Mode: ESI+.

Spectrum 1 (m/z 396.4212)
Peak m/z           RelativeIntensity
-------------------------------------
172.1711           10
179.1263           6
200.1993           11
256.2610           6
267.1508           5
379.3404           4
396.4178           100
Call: Tentatively N-hexadecyldecanamide, CCCCCCCCCCCCCCCCNC(=O)CCCCCCCCC or a related isomer (C26H53NO, [M+H]+). Elutes at 9.4 min.

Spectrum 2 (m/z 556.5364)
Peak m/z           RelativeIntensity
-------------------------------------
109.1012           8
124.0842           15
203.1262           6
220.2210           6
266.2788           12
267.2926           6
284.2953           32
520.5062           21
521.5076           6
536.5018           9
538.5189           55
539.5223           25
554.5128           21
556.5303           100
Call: Fragments with one fitting formula: 109.1012 C8H13+. Elutes at 9.4 min.

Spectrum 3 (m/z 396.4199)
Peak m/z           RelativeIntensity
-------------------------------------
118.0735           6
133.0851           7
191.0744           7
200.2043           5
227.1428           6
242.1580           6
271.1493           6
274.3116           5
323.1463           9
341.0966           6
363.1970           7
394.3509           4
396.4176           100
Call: Ion formula probably C26H54NO+. A better scan would help confirm this. Elutes at 9.4 min.

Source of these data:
Organism: Homo sapiens
Mass spectrometer: maXis impact HD
Run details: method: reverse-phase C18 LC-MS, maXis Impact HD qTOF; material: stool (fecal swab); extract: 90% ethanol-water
Project: American Gut Phase 1 - Metabolomics
Tags: human, stool, fecal, metabolome
MassIVE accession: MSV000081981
